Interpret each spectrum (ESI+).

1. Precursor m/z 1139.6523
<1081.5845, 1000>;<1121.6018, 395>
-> [M+K]+ of C60H92N8O11; probably Aureobasidin A, CCC(C)C1NC(=O)C2CCCN2C(=O)C(Cc2ccccc2)N(C)C(=O)C(Cc2ccccc2)NC(=O)C(C(C)C)N(C)C(=O)C(C(C)CC)OC(=O)C(C(C)(C)O)N(C)C(=O)C(CC(C)C)NC(=O)C(C(C)C)N(C)C1=O or a near isomer. This ion alone may not settle the call. Observed at 49.3 min. Energy setting: 35.

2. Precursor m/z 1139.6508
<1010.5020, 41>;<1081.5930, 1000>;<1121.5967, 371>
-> [M+K]+ of C60H92N8O11; probably Aureobasidin A, CCC(C)C1NC(=O)C2CCCN2C(=O)C(Cc2ccccc2)N(C)C(=O)C(Cc2ccccc2)NC(=O)C(C(C)C)N(C)C(=O)C(C(C)CC)OC(=O)C(C(C)(C)O)N(C)C(=O)C(CC(C)C)NC(=O)C(C(C)C)N(C)C1=O or a near isomer. This ion alone may not settle the call. Observed at 49.4 min. Energy setting: 35.
Annotated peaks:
m/z 1010.5020 C52H73KN7O11+
m/z 1081.5930 C58H86KN6O11+ (loss of C2H6N2)

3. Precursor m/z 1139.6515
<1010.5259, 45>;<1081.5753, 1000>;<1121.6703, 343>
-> [M+K]+ of C60H92N8O11; probably Aureobasidin A, CCC(C)C1NC(=O)C2CCCN2C(=O)C(Cc2ccccc2)N(C)C(=O)C(Cc2ccccc2)NC(=O)C(C(C)C)N(C)C(=O)C(C(C)CC)OC(=O)C(C(C)(C)O)N(C)C(=O)C(CC(C)C)NC(=O)C(C(C)C)N(C)C1=O or a near isomer. This ion alone may not settle the call. Observed at 49.4 min. Energy setting: 35.
Annotated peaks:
m/z 1010.5259 C54H77KN5O11+
m/z 1081.5753 C56H82KN8O11+ (loss of C4H10)

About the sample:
Species named by the depositors: Brassica oleracea var. capitata
Acquired on: LTQ-FT (Thermo Fisher Scientific)
This injection: cultivar: T-767; organism: Brassica oleracea var. capitata; tissue: leaf
Dataset: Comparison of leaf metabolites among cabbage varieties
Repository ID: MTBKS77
